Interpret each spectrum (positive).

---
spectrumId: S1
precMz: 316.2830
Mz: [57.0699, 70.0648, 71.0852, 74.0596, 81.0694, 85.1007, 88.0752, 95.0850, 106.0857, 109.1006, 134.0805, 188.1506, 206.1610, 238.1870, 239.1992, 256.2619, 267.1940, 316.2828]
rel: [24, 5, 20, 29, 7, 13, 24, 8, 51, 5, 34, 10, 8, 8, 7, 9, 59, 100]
Composition C18H38NO3+; not identified further. Confidence 1.00. Eluted at 9.4 min.
Peak assignments: m/z 57.0699 C4H9+; m/z 71.0852 C5H11+; m/z 81.0694 C6H9+; m/z 85.1007 C6H13+; m/z 95.0850 C7H11+; m/z 109.1006 C8H13+; m/z 239.1992 C15H27O2+ (C3H11NO lost); m/z 256.2619 C16H34NO+ (C2H4O2 lost); m/z 316.2828 C18H38NO3+ precursor

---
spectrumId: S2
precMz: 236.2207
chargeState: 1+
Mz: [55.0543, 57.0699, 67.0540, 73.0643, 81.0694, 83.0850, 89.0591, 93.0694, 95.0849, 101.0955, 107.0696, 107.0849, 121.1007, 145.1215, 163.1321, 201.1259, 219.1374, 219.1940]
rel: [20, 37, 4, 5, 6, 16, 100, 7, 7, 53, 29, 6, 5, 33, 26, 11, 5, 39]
[M+NH4]+ of C12H26O3, probably 1-[2-(2-butoxyethoxy)ethoxy]butane, CCCCOCCOCCOCCCC. Class: Organooxygen compounds. Confidence 0.75. Eluted at 9.3 min.
Ranked candidates for C12H26O3 [M+NH4]+: 1-[2-(2-butoxyethoxy)ethoxy]butane, CCCCOCCOCCOCCCC: 0.75; not listed: 0.25
Peak assignments: m/z 55.0543 C4H7+; m/z 57.0699 C4H9+ (piece *CCCC); m/z 67.0540 C5H7+; m/z 73.0643 C4H9O+ (piece *OCCCC); m/z 81.0694 C6H9+; m/z 83.0850 C6H11+; m/z 93.0694 C7H9+; m/z 95.0849 C7H11+; m/z 101.0955 C6H13O+ (piece *CCOCCCC); m/z 107.0696 C4H11O3+; m/z 107.0849 C8H11+; m/z 121.1007 C9H13+; m/z 163.1321 C8H19O3+ (piece *OCCOCCOCCCC); m/z 219.1940 C12H27O3+ (NH3 lost)

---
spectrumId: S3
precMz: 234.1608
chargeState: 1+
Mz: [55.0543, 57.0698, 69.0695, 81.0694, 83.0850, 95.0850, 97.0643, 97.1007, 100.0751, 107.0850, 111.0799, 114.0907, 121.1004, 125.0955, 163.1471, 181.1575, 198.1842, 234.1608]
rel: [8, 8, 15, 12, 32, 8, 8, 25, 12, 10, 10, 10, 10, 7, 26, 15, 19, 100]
Tentatively 12-chlorododecanamide, NC(=O)CCCCCCCCCCCCl or a related isomer (C12H24ClNO, [M+H]+). Confidence 0.67. Eluted at 9.3 min.
Ranked candidates for C12H24ClNO [M+H]+: 12-chlorododecanamide, NC(=O)CCCCCCCCCCCCl: 0.67; not listed: 0.33
Peak assignments: m/z 55.0543 C4H7+; m/z 57.0698 C4H9+; m/z 69.0695 C5H9+; m/z 81.0694 C6H9+; m/z 83.0850 C6H11+; m/z 95.0850 C7H11+; m/z 97.0643 C6H9O+; m/z 97.1007 C7H13+; m/z 100.0751 C5H10NO+; m/z 107.0850 C8H11+; m/z 111.0799 C7H11O+; m/z 114.0907 C6H12NO+; m/z 121.1004 C9H13+; m/z 125.0955 C8H13O+; m/z 198.1842 C12H24NO+ (HCl lost); m/z 234.1608 C12H25ClNO+ precursor

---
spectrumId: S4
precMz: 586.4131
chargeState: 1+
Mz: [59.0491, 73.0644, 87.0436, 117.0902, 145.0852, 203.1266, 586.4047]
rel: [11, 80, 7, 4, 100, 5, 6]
Ion C28H60NO11+, likely [M+NH4]+ of C28H56O11; structure open. Confidence 0.76. Eluted at 9.2 min.
Peak assignments: m/z 59.0491 C3H7O+; m/z 73.0644 C4H9O+; m/z 87.0436 C4H7O2+; m/z 117.0902 C6H13O2+; m/z 145.0852 C7H13O3+; m/z 203.1266 C10H19O4+

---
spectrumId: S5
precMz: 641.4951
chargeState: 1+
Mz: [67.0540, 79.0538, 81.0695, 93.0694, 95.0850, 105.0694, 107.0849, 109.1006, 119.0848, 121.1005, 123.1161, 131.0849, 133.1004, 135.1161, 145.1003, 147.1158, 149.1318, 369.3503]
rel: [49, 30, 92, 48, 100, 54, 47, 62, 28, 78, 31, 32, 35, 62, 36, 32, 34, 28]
Ion C37H69O8+, likely [M+H]+ of C37H68O8; structure open. Confidence 0.89. Eluted at 9.5 min.
Peak assignments: m/z 67.0540 C5H7+; m/z 79.0538 C6H7+; m/z 81.0695 C6H9+; m/z 93.0694 C7H9+; m/z 95.0850 C7H11+; m/z 105.0694 C8H9+; m/z 107.0849 C8H11+; m/z 109.1006 C8H13+; m/z 119.0848 C9H11+; m/z 121.1005 C9H13+; m/z 123.1161 C9H15+; m/z 131.0849 C10H11+; m/z 133.1004 C10H13+; m/z 135.1161 C10H15+; m/z 145.1003 C11H13+; m/z 147.1158 C11H15+; m/z 149.1318 C11H17+

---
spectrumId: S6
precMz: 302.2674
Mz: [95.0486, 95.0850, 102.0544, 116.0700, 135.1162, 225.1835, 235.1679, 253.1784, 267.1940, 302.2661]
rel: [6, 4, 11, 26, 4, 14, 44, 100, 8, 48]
Ion formula probably C17H36NO3+. Some main peaks are unassigned, so the spectrum may be mixed. Eluted at 9.2 min.

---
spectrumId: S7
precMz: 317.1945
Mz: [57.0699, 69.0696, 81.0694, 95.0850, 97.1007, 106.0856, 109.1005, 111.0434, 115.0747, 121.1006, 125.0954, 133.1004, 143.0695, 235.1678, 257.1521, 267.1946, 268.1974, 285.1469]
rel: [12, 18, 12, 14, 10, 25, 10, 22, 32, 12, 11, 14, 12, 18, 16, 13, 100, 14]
Ion C16H29O6+, likely [M+H]+ of C16H28O6; structure open. Confidence 0.95. Eluted at 9.3 min.
Peak assignments: m/z 57.0699 C4H9+; m/z 69.0696 C5H9+; m/z 81.0694 C6H9+; m/z 95.0850 C7H11+; m/z 97.1007 C7H13+; m/z 109.1005 C8H13+; m/z 111.0434 C6H7O2+; m/z 115.0747 C6H11O2+; m/z 121.1006 C9H13+; m/z 125.0954 C8H13O+; m/z 133.1004 C10H13+; m/z 143.0695 C7H11O3+; m/z 235.1678 C15H23O2+ (CH6O4 lost)

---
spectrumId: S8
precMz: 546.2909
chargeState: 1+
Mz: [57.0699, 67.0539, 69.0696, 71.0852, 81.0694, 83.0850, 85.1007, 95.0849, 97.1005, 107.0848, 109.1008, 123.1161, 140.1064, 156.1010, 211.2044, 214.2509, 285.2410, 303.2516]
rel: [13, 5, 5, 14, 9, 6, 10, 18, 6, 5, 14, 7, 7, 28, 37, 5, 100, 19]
Ion formula probably C23H48NO11S+. Class: Glycerolipids. Confidence 0.83. Eluted at 9.1 min.
Peak assignments: m/z 57.0699 C4H9+; m/z 67.0539 C5H7+; m/z 69.0696 C5H9+; m/z 71.0852 C5H11+; m/z 81.0694 C6H9+; m/z 83.0850 C6H11+; m/z 85.1007 C6H13+; m/z 95.0849 C7H11+; m/z 97.1005 C7H13+; m/z 107.0848 C8H11+; m/z 109.1008 C8H13+; m/z 123.1161 C9H15+; m/z 156.1010 C8H14NO2+; m/z 211.2044 C14H27O+; m/z 214.2509 C14H32N+; m/z 285.2410 C17H33O3+; m/z 303.2516 C17H35O4+

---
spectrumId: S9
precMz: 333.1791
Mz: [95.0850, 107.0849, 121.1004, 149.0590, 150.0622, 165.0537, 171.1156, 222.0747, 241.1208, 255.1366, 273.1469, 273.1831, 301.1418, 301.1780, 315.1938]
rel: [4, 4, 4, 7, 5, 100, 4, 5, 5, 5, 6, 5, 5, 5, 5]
[M+H]+ of C18H24N2O4; probably Isoxaben, CCC(C)(CC)c1cc(NC(=O)c2c(OC)cccc2OC)on1 or a near isomer. Confidence 0.82. Eluted at 9.2 min.
Ranked candidates for C18H24N2O4 [M+H]+: Isoxaben, CCC(C)(CC)c1cc(NC(=O)c2c(OC)cccc2OC)on1: 0.18; not listed: 0.82
Peak assignments: m/z 95.0850 C7H11+; m/z 107.0849 C8H11+; m/z 121.1004 C9H13+; m/z 149.0590 C9H9O2+; m/z 165.0537 C9H9O3+; m/z 171.1156 C13H15+; m/z 222.0747 C11H12NO4+; m/z 241.1208 C16H17O2+ (C2H8N2O2 lost); m/z 255.1366 C17H19O2+ (CH6N2O2 lost); m/z 273.1469 C17H21O3+ (CH4N2O lost)

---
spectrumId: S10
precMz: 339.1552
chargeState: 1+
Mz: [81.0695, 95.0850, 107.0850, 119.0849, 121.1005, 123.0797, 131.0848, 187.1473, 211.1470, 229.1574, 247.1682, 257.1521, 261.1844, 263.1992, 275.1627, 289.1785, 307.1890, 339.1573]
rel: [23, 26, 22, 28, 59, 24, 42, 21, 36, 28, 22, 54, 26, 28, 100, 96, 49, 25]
Ion C16H28KO5+, likely [M+K]+ of C16H28O5; structure open. Another ion of the same compound would help confirm this. Confidence 0.79. Eluted at 9.2 min.
Peak assignments: m/z 81.0695 C6H9+; m/z 95.0850 C7H11+; m/z 107.0850 C8H11+; m/z 119.0849 C9H11+; m/z 121.1005 C9H13+; m/z 123.0797 C8H11O+; m/z 131.0848 C10H11+; m/z 187.1473 C14H19+; m/z 229.1574 C16H21O+; m/z 247.1682 C16H23O2+ (H5KO3 lost); m/z 339.1573 C16H28KO5+ precursor

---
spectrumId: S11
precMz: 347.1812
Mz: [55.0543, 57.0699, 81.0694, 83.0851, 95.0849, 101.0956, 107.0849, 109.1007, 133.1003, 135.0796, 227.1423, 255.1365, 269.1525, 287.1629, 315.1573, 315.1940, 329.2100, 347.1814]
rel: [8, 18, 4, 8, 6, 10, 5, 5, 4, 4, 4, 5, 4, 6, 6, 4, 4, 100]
Ion formula probably C18H28NaO5+. Confidence 0.53. Eluted at 9.4 min.
Peak assignments: m/z 55.0543 C4H7+; m/z 57.0699 C4H9+; m/z 81.0694 C6H9+; m/z 83.0851 C6H11+; m/z 95.0849 C7H11+; m/z 101.0956 C6H13O+; m/z 107.0849 C8H11+; m/z 109.1007 C8H13+; m/z 133.1003 C10H13+; m/z 135.0796 C9H11O+; m/z 227.1423 C16H19O+; m/z 255.1365 C17H19O2+ (CH9NaO3 lost); m/z 269.1525 C18H21O2+ (H7NaO3 lost); m/z 287.1629 C18H23O3+ (H5NaO2 lost); m/z 347.1814 C18H28NaO5+ precursor

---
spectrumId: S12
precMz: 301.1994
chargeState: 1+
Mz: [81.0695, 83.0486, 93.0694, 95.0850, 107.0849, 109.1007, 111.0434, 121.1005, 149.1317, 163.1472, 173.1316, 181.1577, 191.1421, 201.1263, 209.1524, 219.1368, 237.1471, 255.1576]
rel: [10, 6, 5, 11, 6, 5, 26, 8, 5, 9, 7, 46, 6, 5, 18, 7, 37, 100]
Ion C16H29O5+, likely [M+H]+ of C16H28O5; structure open. Confidence 0.88. Eluted at 9.4 min.
Peak assignments: m/z 81.0695 C6H9+; m/z 83.0486 C5H7O+; m/z 93.0694 C7H9+; m/z 95.0850 C7H11+; m/z 107.0849 C8H11+; m/z 109.1007 C8H13+; m/z 111.0434 C6H7O2+; m/z 121.1005 C9H13+; m/z 149.1317 C11H17+; m/z 163.1472 C12H19+; m/z 173.1316 C13H17+; m/z 181.1577 C12H21O+; m/z 191.1421 C13H19O+; m/z 201.1263 C14H17O+; m/z 209.1524 C13H21O2+ (C3H8O3 lost); m/z 219.1368 C14H19O2+ (C2H10O3 lost); m/z 237.1471 C14H21O3+ (C2H8O2 lost); m/z 255.1576 C14H23O4+ (C2H6O lost)

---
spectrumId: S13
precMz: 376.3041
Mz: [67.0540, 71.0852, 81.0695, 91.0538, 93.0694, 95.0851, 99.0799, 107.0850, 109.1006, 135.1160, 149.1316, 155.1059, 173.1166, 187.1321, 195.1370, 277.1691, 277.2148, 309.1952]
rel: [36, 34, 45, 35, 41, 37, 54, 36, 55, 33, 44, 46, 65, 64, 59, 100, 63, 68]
Ion C20H42NO5+, likely [M+NH4]+ of C20H38O5; structure open. Class: Fatty Acyls. Confidence 0.93. Eluted at 9.4 min.
Peak assignments: m/z 67.0540 C5H7+; m/z 71.0852 C5H11+; m/z 81.0695 C6H9+; m/z 91.0538 C7H7+; m/z 93.0694 C7H9+; m/z 95.0851 C7H11+; m/z 99.0799 C6H11O+; m/z 107.0850 C8H11+; m/z 109.1006 C8H13+; m/z 135.1160 C10H15+; m/z 149.1316 C11H17+; m/z 155.1059 C9H15O2+; m/z 173.1166 C9H17O3+; m/z 187.1321 C10H19O3+; m/z 195.1370 C12H19O2+; m/z 277.2148 C18H29O2+ (C2H13NO3 lost)

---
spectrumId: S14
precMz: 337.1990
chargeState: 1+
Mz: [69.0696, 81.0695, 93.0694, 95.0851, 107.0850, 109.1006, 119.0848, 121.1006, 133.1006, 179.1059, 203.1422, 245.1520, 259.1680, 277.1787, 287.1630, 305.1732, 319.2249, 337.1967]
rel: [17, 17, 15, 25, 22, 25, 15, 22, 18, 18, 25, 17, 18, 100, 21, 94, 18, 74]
Losses from the precursor: CH4O to 305.1732, C2H4O2 to 277.1787. Tentative formulas, best first: C19H29O5+ (score 0.85, explains 96%). If C19H29O5+: main product ions: 305.1732 C18H25O4+, 287.1630 C18H23O3+, 277.1787 C17H25O3+, 259.1680 C17H23O2+, 245.1520 C16H21O2+, 203.1422 C14H19O+, 179.1059 C11H15O2+, 133.1006 C10H13+, 121.1006 C9H13+, 119.0848 C9H11+, 109.1006 C8H13+, 107.0850 C8H11+, 95.0851 C7H11+, 93.0694 C7H9+, 81.0695 C6H9+, 69.0696 C5H9+. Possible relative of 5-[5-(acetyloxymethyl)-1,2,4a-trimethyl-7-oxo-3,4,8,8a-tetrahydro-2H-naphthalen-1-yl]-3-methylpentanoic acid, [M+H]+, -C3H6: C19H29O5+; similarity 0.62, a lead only. Eluted at 9.3 min.

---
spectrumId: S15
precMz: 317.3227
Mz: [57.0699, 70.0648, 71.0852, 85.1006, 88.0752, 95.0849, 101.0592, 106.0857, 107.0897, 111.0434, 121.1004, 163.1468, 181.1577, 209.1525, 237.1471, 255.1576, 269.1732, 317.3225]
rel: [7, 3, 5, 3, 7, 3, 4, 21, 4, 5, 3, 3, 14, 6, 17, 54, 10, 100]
Ion formula probably C19H42NO2+. The selected precursor is its M+1 isotope peak. Eluted at 9.4 min.

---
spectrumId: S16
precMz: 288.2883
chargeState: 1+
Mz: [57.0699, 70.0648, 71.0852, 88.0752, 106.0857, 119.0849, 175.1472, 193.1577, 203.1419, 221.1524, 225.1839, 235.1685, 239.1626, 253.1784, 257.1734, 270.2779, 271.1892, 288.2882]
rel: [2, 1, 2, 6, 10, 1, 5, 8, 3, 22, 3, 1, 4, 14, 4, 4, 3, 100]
Composition C17H38NO2+; not identified further. Eluted at 9.3 min.

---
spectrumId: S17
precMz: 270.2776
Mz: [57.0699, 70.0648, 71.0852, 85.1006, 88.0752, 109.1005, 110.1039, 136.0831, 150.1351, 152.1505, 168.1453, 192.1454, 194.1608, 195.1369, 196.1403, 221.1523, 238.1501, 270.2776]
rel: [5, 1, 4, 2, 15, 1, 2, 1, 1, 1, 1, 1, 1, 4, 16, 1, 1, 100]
Ion C17H36NO+, likely [M+H]+ of C17H35NO; structure open. Confidence 0.80. Eluted at 9.2 min.
Peak assignments: m/z 57.0699 C4H9+; m/z 70.0648 C4H8N+; m/z 71.0852 C5H11+; m/z 85.1006 C6H13+; m/z 88.0752 C4H10NO+; m/z 109.1005 C8H13+; m/z 270.2776 C17H36NO+ precursor

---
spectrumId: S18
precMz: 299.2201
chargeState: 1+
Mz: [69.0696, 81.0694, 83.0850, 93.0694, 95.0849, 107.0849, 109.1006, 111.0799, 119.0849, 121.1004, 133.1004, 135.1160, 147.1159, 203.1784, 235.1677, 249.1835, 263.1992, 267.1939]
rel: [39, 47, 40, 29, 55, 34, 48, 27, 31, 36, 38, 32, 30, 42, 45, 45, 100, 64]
Tentatively the lipid FA 16:2;O2 methyl ester (C17H30O4, [M+H]+). Confidence 0.54. Eluted at 9.3 min.
Peak assignments: m/z 69.0696 C5H9+; m/z 81.0694 C6H9+; m/z 83.0850 C6H11+; m/z 93.0694 C7H9+; m/z 95.0849 C7H11+; m/z 107.0849 C8H11+; m/z 109.1006 C8H13+; m/z 111.0799 C7H11O+; m/z 119.0849 C9H11+; m/z 121.1004 C9H13+; m/z 133.1004 C10H13+; m/z 135.1160 C10H15+; m/z 147.1159 C11H15+; m/z 203.1784 C15H23+ (C2H8O4 lost); m/z 235.1677 C15H23O2+ (C2H8O2 lost); m/z 249.1835 C16H25O2+ (CH6O2 lost); m/z 263.1992 C17H27O2+ (2 H2O lost); m/z 267.1939 C16H27O3+ (CH4O lost)

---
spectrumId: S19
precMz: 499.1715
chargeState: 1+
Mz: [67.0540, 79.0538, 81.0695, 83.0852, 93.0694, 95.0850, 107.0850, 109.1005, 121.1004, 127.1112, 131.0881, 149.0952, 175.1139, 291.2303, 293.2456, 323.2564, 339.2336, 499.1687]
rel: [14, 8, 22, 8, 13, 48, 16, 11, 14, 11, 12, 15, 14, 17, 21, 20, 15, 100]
Small ions: 149.0952 C10H13O+, 127.1112 C8H15O+, 121.1004 C9H13+, 109.1005 C8H13+, 107.0850 C8H11+, 95.0850 C7H11+, 93.0694 C7H9+, 83.0852 C6H11+, 81.0695 C6H9+, 79.0538 C6H7+, 67.0540 C5H7+. Eluted at 9.1 min.

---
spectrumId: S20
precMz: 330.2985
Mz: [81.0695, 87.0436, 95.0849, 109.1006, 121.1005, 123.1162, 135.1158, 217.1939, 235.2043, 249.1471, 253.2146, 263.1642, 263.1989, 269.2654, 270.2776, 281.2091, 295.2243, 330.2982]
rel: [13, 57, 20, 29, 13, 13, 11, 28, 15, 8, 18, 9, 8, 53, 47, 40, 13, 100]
Ion formula probably C19H40NO3+. Confidence 0.72. Eluted at 9.4 min.
Peak assignments: m/z 81.0695 C6H9+; m/z 87.0436 C4H7O2+; m/z 95.0849 C7H11+; m/z 109.1006 C8H13+; m/z 121.1005 C9H13+; m/z 123.1162 C9H15+; m/z 135.1158 C10H15+; m/z 217.1939 C16H25+; m/z 235.2043 C16H27O+ (C3H13NO2 lost); m/z 253.2146 C16H29O2+ (C3H11NO lost); m/z 270.2776 C17H36NO+ (C2H4O2 lost); m/z 330.2982 C19H40NO3+ precursor

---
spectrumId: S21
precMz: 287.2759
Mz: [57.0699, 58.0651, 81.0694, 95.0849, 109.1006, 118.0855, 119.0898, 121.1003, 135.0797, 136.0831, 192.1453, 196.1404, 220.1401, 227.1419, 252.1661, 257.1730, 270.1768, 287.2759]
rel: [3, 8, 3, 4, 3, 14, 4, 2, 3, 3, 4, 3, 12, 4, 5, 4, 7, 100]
Ion formula probably C17H36NO2+. The selected precursor is its M+1 isotope peak. Eluted at 9.4 min.

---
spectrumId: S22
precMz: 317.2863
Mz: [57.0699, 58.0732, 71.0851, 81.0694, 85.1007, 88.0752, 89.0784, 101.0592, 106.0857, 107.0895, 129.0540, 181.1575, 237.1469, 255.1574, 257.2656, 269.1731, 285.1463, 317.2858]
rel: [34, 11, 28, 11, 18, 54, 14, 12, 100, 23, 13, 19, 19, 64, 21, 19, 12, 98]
Ion formula probably C18H38NO3+. The selected precursor is its M+1 isotope peak. Confidence 0.90. Eluted at 9.5 min.

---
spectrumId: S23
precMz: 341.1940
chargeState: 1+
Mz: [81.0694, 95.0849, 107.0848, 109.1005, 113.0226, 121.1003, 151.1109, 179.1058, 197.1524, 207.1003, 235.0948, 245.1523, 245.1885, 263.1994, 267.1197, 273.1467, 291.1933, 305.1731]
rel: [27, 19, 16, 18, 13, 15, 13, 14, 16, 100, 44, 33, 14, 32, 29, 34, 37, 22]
Ion C18H29O6+, likely [M+H]+ of C18H28O6; structure open. Confidence 0.84. Eluted at 9.3 min.
Peak assignments: m/z 81.0694 C6H9+; m/z 95.0849 C7H11+; m/z 107.0848 C8H11+; m/z 109.1005 C8H13+; m/z 113.0226 C5H5O3+; m/z 121.1003 C9H13+; m/z 151.1109 C10H15O+; m/z 179.1058 C11H15O2+; m/z 197.1524 C12H21O2+; m/z 207.1003 C12H15O3+; m/z 245.1523 C16H21O2+ (C2H8O4 lost); m/z 245.1885 C17H25O+ (CH4O5 lost); m/z 263.1994 C17H27O2+ (CH2O4 lost); m/z 273.1467 C17H21O3+ (CH8O3 lost); m/z 305.1731 C18H25O4+ (2 H2O lost)

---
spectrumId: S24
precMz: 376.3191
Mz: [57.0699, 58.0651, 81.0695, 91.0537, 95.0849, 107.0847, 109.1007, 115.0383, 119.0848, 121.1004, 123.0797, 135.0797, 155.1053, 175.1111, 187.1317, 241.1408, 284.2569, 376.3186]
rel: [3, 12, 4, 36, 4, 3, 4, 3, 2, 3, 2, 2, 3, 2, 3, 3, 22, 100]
Ion C24H42NO2+, likely [M]+ of C24H42NO2; structure open. Confidence 0.88. Eluted at 9.3 min.
Peak assignments: m/z 57.0699 C4H9+; m/z 58.0651 C3H8N+; m/z 81.0695 C6H9+; m/z 91.0537 C7H7+; m/z 95.0849 C7H11+; m/z 107.0847 C8H11+; m/z 109.1007 C8H13+; m/z 119.0848 C9H11+; m/z 121.1004 C9H13+; m/z 123.0797 C8H11O+; m/z 135.0797 C9H11O+; m/z 155.1053 C9H15O2+; m/z 175.1111 C12H15O+; m/z 284.2569 C17H34NO2+ (C7H8 lost); m/z 376.3186 C24H42NO2+ precursor

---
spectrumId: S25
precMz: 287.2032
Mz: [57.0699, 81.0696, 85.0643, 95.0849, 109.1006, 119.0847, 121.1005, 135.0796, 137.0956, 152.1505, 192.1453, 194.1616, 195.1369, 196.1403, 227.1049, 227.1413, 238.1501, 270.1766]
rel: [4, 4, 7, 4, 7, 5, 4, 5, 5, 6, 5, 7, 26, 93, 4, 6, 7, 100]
Ion formula probably C15H28NO4+. The selected precursor is its M+1 isotope peak. Eluted at 9.2 min.

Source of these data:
Source given for the study: environmental samples
Study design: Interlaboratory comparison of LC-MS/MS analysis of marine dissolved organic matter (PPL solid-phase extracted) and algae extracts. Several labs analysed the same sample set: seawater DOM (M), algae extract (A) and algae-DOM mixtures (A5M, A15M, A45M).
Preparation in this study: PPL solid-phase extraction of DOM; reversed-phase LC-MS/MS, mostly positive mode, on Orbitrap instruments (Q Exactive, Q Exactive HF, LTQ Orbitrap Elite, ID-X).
This injection: material: algae extract 5% in marine DOM; extract: PPL solid-phase extraction; method: laboratory 30
Study: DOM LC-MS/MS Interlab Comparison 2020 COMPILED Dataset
